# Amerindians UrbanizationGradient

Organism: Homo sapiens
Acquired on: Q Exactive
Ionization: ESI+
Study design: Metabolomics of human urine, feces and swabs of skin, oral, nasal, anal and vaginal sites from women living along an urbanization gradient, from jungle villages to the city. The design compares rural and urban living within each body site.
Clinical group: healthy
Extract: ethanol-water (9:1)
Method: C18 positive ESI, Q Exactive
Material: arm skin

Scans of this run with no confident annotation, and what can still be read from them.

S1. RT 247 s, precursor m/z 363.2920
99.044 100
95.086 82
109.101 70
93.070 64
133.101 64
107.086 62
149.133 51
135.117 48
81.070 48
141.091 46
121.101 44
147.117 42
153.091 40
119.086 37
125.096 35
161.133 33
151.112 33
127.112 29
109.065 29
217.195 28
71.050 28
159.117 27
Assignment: Fragment formulas: 109.101 C8H13+, 99.044 C5H7O2+, 95.086 C7H11+, 93.070 C7H9+. Best ion formula, uncertain: C23H39O3+. (p = 0.77)

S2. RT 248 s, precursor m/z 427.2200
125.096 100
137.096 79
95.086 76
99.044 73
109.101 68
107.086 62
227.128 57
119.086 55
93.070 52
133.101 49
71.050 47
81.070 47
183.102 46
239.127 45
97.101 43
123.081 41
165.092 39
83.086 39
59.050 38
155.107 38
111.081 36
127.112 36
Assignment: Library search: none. No confident formula. Fragments with one fitting formula: 109.101 C8H13+, 107.086 C8H11+, 95.086 C7H11+.

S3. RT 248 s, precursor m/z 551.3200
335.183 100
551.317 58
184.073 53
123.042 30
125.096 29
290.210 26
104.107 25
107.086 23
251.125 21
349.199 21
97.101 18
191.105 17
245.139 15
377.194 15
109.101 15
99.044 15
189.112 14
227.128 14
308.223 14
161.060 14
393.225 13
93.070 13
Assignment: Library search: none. No confident formula. Fragments with one fitting formula: 107.086 C8H11+, 104.107 C5H14NO+, 97.101 C7H13+. Often a marker: 104.107 (choline); isomers are possible.
